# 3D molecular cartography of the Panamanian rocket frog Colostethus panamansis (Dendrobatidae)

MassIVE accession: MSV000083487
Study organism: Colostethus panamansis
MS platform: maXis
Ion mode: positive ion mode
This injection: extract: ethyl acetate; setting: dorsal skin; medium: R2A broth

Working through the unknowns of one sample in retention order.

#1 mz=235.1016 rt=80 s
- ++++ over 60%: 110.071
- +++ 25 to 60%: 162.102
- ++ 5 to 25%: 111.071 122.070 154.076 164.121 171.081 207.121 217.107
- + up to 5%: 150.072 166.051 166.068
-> Ranked ion formulas (unconfirmed): C11H15N4S+ (score 0.11, explains 50%).

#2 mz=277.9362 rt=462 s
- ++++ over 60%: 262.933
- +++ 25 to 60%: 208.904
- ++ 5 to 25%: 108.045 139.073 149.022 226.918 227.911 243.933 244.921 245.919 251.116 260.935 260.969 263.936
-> Reads as inorganic or metal-containing ion.

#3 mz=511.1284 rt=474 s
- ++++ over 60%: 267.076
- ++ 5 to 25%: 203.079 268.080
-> Ranked ion formulas (unconfirmed): C20H23N4O12+ (score 0.11, explains 100%).
